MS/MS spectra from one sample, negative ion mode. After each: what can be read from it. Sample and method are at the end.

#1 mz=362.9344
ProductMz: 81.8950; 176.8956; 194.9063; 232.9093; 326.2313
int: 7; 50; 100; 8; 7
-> Likely inorganic or metal-containing ion. Estimated probability 0.65. tR 7.6 min. CE 40.

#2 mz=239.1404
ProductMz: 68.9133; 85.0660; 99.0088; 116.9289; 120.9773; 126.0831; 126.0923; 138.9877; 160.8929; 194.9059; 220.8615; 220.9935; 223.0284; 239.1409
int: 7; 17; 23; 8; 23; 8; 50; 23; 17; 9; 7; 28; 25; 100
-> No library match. No formula scored well. The spectrum may be mixed. tR 7.6 min. CE 40.

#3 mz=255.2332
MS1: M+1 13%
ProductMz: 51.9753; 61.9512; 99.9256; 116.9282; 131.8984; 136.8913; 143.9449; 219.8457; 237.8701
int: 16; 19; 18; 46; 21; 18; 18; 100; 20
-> Tentative composition C16H31O2-. Some main peaks are unassigned, so the spectrum may be mixed. tR 7.6 min. CE 40.

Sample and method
Acquired on: Thermo Q Exactive HF-X Orbitrap
Method: negative ion data-dependent MS/MS
Run type: pooled QC
Sample metadata: material: Blood (serum); chromatography: HILIC; SeQuant ZIC- pHILIC (150 x 2.1mm,5um)
Title: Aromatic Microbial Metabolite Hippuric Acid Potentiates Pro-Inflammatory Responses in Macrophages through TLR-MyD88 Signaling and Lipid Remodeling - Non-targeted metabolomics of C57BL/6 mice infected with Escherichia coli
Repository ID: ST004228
